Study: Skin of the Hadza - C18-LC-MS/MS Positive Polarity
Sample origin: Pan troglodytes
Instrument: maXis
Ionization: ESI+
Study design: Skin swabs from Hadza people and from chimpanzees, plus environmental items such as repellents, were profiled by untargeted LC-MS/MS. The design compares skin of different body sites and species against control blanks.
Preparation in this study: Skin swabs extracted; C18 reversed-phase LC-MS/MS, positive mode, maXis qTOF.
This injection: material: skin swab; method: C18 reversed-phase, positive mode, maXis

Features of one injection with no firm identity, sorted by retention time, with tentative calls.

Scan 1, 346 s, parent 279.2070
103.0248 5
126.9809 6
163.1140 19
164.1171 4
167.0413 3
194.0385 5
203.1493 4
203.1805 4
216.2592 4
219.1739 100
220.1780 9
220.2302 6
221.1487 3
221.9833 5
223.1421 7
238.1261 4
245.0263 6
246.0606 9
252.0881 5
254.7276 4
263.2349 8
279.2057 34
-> Fragments: 219.1739 C15H23O+, 203.1805 C15H23+. Ion formula probably C16H27N2O2+. (p = 0.65)

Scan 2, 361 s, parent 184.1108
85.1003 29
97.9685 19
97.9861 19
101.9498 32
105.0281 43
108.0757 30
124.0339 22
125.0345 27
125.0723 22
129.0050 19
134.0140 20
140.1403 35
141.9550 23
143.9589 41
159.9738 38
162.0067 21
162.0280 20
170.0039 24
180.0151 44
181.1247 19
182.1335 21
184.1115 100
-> By mass alone: 125.0723 C6H9N2O+.

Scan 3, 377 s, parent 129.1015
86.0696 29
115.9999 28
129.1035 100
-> Ion formula probably C6H13N2O+. A better scan would help confirm this.

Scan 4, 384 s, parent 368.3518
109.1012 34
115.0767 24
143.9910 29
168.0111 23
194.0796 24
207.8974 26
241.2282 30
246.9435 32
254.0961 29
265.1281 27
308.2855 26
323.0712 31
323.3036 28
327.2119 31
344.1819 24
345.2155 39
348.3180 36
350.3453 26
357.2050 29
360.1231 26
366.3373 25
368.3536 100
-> Ion formula probably C23H46NO2+. A better scan would help confirm this. Much of the strong signal is not assigned to this ion.

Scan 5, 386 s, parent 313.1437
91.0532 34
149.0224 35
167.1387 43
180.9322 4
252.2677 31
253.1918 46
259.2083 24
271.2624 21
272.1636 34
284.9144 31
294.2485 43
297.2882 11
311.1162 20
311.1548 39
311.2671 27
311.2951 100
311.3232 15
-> Fragments: 149.0224 C8H5O3+, 91.0532 C7H7+. Ion formula probably C19H21O4+. Much of the strong signal is not assigned to this ion.

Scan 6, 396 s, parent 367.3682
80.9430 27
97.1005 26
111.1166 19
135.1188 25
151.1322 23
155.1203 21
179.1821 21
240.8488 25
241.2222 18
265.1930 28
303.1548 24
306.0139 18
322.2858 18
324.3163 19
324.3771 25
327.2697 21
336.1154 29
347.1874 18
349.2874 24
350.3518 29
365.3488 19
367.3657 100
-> By mass alone: 111.1166 C8H15+, 97.1005 C7H13+.

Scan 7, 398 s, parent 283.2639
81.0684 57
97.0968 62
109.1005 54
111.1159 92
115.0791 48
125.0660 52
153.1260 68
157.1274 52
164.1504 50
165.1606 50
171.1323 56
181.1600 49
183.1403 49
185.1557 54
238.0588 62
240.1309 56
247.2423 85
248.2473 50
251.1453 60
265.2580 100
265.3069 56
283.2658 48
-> Mass differences fit 2 H2O to 247.2423. Fragments: 247.2423 C18H31+, 111.1159 C8H15+, 109.1005 C8H13+. Ion formula C18H35O2+; adduct and structure open. Much of the strong signal is not assigned to this ion.

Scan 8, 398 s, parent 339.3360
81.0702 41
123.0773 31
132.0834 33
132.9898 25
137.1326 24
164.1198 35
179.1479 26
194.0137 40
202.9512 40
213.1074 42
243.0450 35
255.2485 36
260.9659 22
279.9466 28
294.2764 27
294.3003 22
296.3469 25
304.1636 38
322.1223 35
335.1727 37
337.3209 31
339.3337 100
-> Mass differences fit C2H7N to 294.2764. By mass alone: 81.0702 C6H9+.

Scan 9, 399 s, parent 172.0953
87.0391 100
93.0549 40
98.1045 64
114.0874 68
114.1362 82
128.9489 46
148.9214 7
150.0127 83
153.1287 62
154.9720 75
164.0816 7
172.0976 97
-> By mass alone: 93.0549 C3H9O3+.

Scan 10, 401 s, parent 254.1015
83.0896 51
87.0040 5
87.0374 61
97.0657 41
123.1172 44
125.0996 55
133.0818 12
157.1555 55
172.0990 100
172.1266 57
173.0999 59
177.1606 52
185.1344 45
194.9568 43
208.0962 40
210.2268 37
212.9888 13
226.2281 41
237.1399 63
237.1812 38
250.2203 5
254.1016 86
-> Mass differences fit CH2O2 to 208.0962. By mass alone: 123.1172 C9H15+.

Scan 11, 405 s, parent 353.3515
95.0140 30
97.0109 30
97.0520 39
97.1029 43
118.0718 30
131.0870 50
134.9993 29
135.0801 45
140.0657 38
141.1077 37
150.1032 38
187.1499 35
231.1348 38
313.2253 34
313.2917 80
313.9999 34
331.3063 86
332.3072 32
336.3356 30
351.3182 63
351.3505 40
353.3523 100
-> By mass alone: 131.0870 C10H11+, 95.0140 C5H3O2+.

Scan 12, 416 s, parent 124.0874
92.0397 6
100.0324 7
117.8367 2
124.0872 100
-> Ion formula probably C6H10N3+.

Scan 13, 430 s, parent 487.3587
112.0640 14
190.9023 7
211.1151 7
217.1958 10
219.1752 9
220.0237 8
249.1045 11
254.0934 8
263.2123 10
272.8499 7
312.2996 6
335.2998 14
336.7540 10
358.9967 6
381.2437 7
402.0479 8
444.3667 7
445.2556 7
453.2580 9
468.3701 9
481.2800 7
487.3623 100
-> Ion formula probably C25H52NaO7+. Another ion of the same compound would help confirm this.

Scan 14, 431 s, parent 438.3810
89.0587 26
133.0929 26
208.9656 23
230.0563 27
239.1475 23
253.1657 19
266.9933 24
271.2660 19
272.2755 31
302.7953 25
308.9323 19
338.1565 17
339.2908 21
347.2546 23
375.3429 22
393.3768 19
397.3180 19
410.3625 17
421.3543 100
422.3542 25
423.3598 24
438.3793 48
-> Mass differences fit NH3 to 421.3543. Ion formula C23H52NO6+; adduct and structure open. A better scan would help confirm this.

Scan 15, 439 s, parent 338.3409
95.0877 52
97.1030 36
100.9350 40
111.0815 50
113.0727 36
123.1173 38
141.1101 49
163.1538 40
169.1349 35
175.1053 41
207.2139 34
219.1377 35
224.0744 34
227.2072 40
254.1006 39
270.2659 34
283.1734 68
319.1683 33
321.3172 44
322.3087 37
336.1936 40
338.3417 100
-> Ion formula probably C22H44NO+. A better scan would help confirm this. Much of the strong signal is not assigned to this ion.
